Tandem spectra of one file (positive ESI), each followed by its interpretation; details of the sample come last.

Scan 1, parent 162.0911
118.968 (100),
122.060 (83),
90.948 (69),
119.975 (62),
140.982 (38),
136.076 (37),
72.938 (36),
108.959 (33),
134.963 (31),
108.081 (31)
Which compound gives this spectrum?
C10H12NO+; most likely C10H11NO as [M+H]+. No structure assigned. Much of the strong signal is not assigned to this ion. Observed at 0.6 min.

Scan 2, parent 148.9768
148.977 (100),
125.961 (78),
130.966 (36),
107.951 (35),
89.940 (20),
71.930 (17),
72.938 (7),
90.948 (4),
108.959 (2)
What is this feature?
Reads as inorganic or metal-containing ion. Observed at 0.6 min.

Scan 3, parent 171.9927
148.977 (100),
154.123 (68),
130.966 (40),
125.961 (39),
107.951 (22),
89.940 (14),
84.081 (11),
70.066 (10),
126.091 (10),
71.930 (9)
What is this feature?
Reads as inorganic or metal-containing ion. Observed at 0.6 min.

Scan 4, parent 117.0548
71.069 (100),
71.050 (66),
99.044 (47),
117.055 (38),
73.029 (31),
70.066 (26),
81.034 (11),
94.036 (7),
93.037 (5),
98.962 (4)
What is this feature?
Precursor loses H2O to 99.044, 2 H2O to 81.034, CH2O2 to 71.050. By mass alone: 99.044 C5H7O2+. Observed at 0.7 min.

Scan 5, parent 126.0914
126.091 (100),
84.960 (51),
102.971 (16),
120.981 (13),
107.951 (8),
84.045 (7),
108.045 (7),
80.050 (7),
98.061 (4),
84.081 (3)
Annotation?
Best ion formula, uncertain: C7H12NO+. May be an in-source fragment. Observed at 0.7 min.

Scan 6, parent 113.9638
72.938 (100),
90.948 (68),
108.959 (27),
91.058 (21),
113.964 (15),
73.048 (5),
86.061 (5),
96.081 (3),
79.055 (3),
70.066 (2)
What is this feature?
Probably not a sample metabolite as such: iron adduct ion, FeC2H4NO+. Observed at 0.7 min.

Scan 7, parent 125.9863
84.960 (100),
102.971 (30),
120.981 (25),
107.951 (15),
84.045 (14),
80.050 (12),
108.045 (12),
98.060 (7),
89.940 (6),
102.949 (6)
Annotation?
Probably not a sample metabolite as such: calcium adduct ion, CaC3H4NO2+. Observed at 0.7 min.

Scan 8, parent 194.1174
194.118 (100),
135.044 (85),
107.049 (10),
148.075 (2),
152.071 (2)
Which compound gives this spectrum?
[M]+ of C11H16NO2; a weak lead is (4-carboxyphenyl)methyl-trimethylazanium, C[N+](C)(C)Cc1ccc(C(=O)O)cc1 or something close to it. Observed at 0.7 min.
Structure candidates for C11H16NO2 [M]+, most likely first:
(4-carboxyphenyl)methyl-trimethylazanium, C[N+](C)(C)Cc1ccc(C(=O)O)cc1: 0.34
(3-carboxyphenyl)methyl-trimethylazanium, C[N+](C)(C)Cc1cccc(C(=O)O)c1: 0.06
something else: 0.60
Peak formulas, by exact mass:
m/z 107.049 C7H7O+
m/z 135.044 C8H7O2+
m/z 194.118 C11H16NO2+ (precursor)

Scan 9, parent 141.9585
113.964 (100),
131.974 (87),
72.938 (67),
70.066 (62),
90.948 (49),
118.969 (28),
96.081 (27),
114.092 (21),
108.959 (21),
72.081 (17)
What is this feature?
Reads as inorganic or metal-containing ion. Observed at 0.7 min.

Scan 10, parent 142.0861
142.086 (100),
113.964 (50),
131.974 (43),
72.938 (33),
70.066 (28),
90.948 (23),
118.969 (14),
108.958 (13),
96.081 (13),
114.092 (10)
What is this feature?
Best ion formula, uncertain: C7H12NO2+. Observed at 0.7 min.

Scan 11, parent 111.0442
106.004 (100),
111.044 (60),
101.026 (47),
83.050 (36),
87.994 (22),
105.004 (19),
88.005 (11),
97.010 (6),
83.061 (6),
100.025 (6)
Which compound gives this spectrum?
Best ion formula, uncertain: C6H7O2+. This ion alone may not settle the call. Much of the strong signal is not assigned to this ion. Observed at 0.8 min.

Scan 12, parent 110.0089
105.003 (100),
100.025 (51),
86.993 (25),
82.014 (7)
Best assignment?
Probably not a sample metabolite as such: magnesium adduct ion, MgC3H4NO2+. Observed at 0.8 min.

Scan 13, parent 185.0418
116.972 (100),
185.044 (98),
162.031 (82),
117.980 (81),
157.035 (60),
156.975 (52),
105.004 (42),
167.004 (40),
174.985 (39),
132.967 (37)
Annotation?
Reads as inorganic or metal-containing ion. This scan alone may not settle the call. Observed at 0.8 min.

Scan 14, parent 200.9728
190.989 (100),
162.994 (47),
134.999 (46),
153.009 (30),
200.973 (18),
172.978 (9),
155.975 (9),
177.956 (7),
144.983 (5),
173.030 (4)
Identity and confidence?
Probably not a sample metabolite as such: calcium adduct ion, CaC8H3NO3+. Observed at 0.8 min.

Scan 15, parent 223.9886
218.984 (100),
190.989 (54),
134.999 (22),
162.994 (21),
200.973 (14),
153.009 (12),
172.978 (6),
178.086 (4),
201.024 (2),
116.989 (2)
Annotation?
Reads as metal adduct ion. Observed at 0.8 min.

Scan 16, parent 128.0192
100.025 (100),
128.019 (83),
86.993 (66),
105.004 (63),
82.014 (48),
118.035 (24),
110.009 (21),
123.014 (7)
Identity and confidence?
Probably not a sample metabolite as such: magnesium adduct ion, MgC3H6NO3+. Observed at 0.8 min.

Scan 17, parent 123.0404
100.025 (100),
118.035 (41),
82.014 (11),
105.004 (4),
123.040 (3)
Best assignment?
Probably not a sample metabolite as such: magnesium adduct ion, MgC4H7N2O+. Observed at 0.8 min.

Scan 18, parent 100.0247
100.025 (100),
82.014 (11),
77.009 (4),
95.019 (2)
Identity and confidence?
Probably not a sample metabolite as such: magnesium adduct ion, MgC2H6NO2+. Observed at 0.9 min.

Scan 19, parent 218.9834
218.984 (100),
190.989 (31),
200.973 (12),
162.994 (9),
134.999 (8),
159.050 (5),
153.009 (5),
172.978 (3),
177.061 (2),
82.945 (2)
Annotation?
Probably not a sample metabolite as such: calcium adduct ion, CaC8H5NO4+. This scan alone may not settle the call. Observed at 0.9 min.

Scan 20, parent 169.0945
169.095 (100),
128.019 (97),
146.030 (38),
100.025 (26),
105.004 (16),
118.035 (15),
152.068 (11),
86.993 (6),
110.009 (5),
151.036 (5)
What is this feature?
Probably not a sample metabolite as such: magnesium adduct ion, MgC7H15NO2+. Observed at 0.9 min.

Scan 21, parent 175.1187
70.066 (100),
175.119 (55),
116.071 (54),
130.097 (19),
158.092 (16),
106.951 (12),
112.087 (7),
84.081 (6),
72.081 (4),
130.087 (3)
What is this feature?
Likely Arginine, NC(N)=NCCCC(N)C(=O)O (C6H14N4O2, [M+H]+). Class: Carboxylic acids and derivatives. Observed at 0.9 min.
Structure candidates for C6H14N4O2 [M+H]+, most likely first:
Arginine, NC(N)=NCCCC(N)C(=O)O: 0.83
something else: 0.17
Peak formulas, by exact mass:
m/z 70.066 C4H8N+
m/z 72.081 C4H10N+
m/z 84.081 C5H10N+
m/z 112.087 C5H10N3+
m/z 116.071 C5H10NO2+ (piece *CCCC(N)C(=O)O)
m/z 130.097 C5H12N3O+
m/z 158.092 C6H12N3O2+
m/z 175.119 C6H15N4O2+ (precursor)

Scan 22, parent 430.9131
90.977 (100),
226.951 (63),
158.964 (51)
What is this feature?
Probably not a sample metabolite as such: salt cluster ion, C6H6O12Na7+. Observed at 0.9 min.

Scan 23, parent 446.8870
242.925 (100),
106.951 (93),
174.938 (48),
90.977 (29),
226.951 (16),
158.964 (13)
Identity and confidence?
Reads as inorganic or metal-containing ion. Observed at 0.9 min.

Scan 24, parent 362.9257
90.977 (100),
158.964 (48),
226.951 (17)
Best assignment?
Reads as inorganic or metal-containing ion. Observed at 0.9 min.

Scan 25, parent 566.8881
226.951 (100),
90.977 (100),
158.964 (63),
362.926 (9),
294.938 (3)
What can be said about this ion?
Reads as inorganic or metal-containing ion. Observed at 0.9 min.

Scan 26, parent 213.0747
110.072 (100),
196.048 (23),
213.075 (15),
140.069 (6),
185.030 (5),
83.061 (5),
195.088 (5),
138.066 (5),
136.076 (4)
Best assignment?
Likely Arginine, NC(N)=NCCCC(N)C(=O)O (C6H14N4O2, [M+K]+). Class: Carboxylic acids and derivatives. This ion alone may not settle the call. Observed at 0.9 min.
Peak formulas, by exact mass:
m/z 83.061 C4H7N2+
m/z 110.072 C5H8N3+
m/z 138.066 C6H8N3O+
m/z 196.048 C6H11KN3O2+
m/z 213.075 C6H14KN4O2+ (precursor)

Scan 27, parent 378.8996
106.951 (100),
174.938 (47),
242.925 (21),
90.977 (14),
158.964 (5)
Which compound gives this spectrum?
Reads as inorganic or metal-containing ion. Observed at 0.9 min.

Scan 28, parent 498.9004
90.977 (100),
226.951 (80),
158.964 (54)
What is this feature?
Probably not a sample metabolite as such: salt cluster ion, C7H3O10F6Na6+. Observed at 0.9 min.

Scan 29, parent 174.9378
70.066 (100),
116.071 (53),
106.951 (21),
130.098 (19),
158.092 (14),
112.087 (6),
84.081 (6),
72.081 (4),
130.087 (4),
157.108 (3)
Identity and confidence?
Probably not a sample metabolite as such: salt cluster ion, C2H2O4Na2K+. This scan alone may not settle the call. Observed at 1.0 min.

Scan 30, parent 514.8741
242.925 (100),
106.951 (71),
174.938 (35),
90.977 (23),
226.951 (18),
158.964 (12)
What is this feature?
Reads as inorganic or metal-containing ion. Observed at 1.0 min.

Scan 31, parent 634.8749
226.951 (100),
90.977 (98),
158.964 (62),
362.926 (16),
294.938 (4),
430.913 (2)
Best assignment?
Reads as inorganic or metal-containing ion. Observed at 1.0 min.

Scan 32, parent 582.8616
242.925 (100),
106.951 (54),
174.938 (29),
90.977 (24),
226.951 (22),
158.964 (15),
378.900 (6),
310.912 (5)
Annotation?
Reads as inorganic or metal-containing ion. Observed at 1.0 min.

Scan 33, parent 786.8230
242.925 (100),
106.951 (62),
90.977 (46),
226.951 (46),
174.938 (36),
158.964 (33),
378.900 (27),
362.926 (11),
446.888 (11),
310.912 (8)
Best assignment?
Probably not a sample metabolite as such: salt cluster ion, C11H7O18F6Na9K+. Observed at 1.0 min.

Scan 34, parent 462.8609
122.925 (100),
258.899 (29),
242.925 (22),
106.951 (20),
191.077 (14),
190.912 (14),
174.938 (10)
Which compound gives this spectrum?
Reads as inorganic or metal-containing ion. Observed at 1.0 min.

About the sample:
Organism: Streptomyces clavuligerus
Sample metadata: strain: ATCC 27064
Dataset: Streptomyces clavuligerus Lab
